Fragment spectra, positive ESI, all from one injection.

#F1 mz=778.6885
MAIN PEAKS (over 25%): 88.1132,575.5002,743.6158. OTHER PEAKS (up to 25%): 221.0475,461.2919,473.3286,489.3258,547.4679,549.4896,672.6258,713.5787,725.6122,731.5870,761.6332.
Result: Composition C48H92NO6+; not identified further. A better scan would help confirm this. It comes off at 532 s.

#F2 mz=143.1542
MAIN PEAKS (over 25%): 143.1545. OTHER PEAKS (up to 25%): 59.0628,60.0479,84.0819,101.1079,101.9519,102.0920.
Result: Likely formula C8H18N2 ([M+H]+, ion C8H19N2+). Likely class: Organonitrogen compounds. Confidence 0.87. It comes off at 508 s.
Peaks:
- 143.1545 precursor
- 101.1079 C5H13N2+ (C3H6 lost)
- 84.0819 C5H10N+ (C3H9N lost)
Possible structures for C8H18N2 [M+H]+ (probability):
- N,N'-di(propan-2-yl)ethene-1,2-diamine, CC(C)NC=CNC(C)C (0.06)
- N,N'-di(propan-2-yl)ethanimidamide, CC(=NC(C)C)NC(C)C (0.06)
- something else (0.88)

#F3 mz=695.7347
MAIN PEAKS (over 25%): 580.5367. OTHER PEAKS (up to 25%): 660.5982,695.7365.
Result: Likely inorganic or metal-containing ion. Confidence 0.80. It comes off at 537 s.

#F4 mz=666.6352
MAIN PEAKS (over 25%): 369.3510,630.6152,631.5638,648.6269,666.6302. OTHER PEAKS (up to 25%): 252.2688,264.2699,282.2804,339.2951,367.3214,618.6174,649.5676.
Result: Neutral losses: H2O to 648.6269, 2 H2O to 630.6152. It comes off at 521 s.

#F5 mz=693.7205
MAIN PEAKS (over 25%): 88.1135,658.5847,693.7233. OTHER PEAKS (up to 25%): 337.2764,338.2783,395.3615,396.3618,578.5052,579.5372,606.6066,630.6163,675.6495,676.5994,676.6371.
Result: Likely inorganic or metal-containing ion. A better scan would help confirm this. Confidence 0.78. It comes off at 516 s.

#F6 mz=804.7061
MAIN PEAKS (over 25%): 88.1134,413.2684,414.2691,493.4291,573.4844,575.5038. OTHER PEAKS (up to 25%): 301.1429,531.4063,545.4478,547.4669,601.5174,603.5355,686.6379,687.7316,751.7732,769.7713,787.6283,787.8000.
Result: Composition C50H94NO6+; not identified further. A better scan would help confirm this. It comes off at 540 s.

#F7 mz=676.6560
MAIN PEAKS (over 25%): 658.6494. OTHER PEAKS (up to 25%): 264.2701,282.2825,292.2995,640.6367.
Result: A weak lead: Cer 44:2;O2, C44H85NO3, [M+H]+. Confidence 0.57. It comes off at 534 s.
Peaks:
- 658.6494 C44H84NO2+ (H2O lost)
- 640.6367 C44H82NO+ (2 H2O lost)
- 292.2995 C20H38N+
- 264.2701 C18H34N+

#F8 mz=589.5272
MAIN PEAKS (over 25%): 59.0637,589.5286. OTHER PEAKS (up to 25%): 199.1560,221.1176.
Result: Tentative composition C37H69N2O3+. Another ion of the same compound would help confirm this. It comes off at 490 s.

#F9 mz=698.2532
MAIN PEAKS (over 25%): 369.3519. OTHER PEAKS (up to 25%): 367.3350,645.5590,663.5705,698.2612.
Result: Likely siloxane background ion. A better scan would help confirm this. Confidence 0.93. It comes off at 520 s.

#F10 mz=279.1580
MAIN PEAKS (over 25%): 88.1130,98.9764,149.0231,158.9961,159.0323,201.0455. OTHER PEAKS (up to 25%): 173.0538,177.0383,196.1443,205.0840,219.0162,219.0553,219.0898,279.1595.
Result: Likely calcium adduct ion: CaC10H27N2O4+. Confidence 0.73. It comes off at 511 s.

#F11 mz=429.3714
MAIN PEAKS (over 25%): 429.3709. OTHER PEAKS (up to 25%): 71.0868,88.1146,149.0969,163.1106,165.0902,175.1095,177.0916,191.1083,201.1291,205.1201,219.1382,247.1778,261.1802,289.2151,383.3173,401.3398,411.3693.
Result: Composition C29H49O2+; not identified further. A better scan would help confirm this. It comes off at 508 s.

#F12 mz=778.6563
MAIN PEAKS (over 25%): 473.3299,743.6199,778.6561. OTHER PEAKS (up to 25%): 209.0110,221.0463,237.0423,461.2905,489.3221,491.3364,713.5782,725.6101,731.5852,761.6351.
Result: Neutral losses: NH3 to 761.6351, H2O + NH3 to 743.6199. It comes off at 515 s.

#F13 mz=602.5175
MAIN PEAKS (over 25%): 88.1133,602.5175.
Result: Tentative composition C38H68NO4+. A better scan would help confirm this. It comes off at 526 s.

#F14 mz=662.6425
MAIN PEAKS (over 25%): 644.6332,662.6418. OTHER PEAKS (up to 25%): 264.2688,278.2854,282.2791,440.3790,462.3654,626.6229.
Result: A weak lead: Cer 43:2;O2, C43H83NO3, [M+H]+. Confidence 0.58. It comes off at 519 s.
Peaks:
- 662.6418 precursor
- 644.6332 C43H82NO2+ (H2O lost)
- 626.6229 C43H80NO+ (2 H2O lost)
- 278.2854 C19H36N+
- 264.2688 C18H34N+

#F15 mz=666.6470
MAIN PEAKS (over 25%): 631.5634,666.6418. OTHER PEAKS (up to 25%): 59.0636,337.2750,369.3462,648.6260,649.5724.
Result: Likely inorganic or metal-containing ion. A better scan would help confirm this. Confidence 0.78. It comes off at 496 s.

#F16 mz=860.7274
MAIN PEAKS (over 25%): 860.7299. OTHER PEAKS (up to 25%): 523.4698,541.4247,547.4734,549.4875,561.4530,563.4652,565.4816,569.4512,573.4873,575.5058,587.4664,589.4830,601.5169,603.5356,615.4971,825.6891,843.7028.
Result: Likely formula C53H94O7 ([M+NH4]+, ion C53H98NO7+). Confidence 0.88. It comes off at 540 s.
Peaks:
- 860.7299 precursor
- 615.4971 C39H67O5+
- 603.5356 C39H71O4+
- 601.5169 C39H69O4+
- 589.4830 C37H65O5+
- 587.4664 C37H63O5+
- 575.5058 C37H67O4+
- 573.4873 C37H65O4+
- 565.4816 C35H65O5+
- 563.4652 C35H63O5+
- 561.4530 C35H61O5+
- 549.4875 C35H65O4+
- 547.4734 C35H63O4+

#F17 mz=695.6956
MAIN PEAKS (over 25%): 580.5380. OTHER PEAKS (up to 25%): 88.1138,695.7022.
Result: Likely inorganic or metal-containing ion. Confidence 0.80. It comes off at 497 s.

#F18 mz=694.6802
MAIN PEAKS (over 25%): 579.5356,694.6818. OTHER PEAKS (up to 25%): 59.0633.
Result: Likely inorganic or metal-containing ion. Confidence 0.80. It comes off at 519 s.

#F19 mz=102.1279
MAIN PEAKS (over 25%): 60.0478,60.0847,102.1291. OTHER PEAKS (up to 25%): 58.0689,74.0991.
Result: Tentative composition C6H16N+. It comes off at 505 s.

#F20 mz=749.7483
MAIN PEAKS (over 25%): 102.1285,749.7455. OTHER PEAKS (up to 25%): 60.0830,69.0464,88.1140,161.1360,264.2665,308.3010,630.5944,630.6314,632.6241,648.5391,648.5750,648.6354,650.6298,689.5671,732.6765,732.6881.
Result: Ranked ion formulas (unconfirmed): C48H97N2O3+ (score 0.11, explains 35%). Small ions: 102.1285 C6H16N+. It comes off at 510 s.

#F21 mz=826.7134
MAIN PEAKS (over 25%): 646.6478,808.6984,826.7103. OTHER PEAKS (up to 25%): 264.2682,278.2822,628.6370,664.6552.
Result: Composition C49H96NO8+; not identified further. It comes off at 513 s.

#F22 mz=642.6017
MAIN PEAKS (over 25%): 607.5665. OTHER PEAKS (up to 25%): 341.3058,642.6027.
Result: Tentative composition C39H80NO5+. It comes off at 531 s.
Peaks:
- 642.6027 precursor
- 607.5665 C39H75O4+ (H2O + NH3 lost)
- 341.3058 C21H41O3+

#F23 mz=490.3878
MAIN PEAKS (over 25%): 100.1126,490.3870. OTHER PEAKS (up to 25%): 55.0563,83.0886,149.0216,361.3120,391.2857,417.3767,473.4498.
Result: Tentative composition C30H52NO4+. Confidence 0.65. It comes off at 503 s.
Peaks:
- 490.3870 precursor
- 391.2857 C24H39O4+ (C6H13N lost)
- 361.3120 C24H41O2+ (C6H11NO2 lost)
- 100.1126 C6H14N+

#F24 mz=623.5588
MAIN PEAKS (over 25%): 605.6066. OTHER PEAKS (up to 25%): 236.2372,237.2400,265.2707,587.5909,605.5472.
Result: Composition C39H75O5+; not identified further. Some main peaks are unassigned, so the spectrum may be mixed. It comes off at 511 s.

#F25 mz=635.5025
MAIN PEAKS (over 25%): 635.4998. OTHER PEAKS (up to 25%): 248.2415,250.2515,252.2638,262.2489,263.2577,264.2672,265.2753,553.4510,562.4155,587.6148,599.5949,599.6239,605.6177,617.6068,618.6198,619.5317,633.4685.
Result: Tentative composition C37H72KO5+. Another ion of the same compound would help confirm this. It comes off at 503 s.

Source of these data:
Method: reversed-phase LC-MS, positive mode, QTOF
Run type: pooled QC
Project: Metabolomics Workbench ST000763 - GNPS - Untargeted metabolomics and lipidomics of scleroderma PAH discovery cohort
Keywords: Metabolomics Workbench, ST000763, MS analysis
Repository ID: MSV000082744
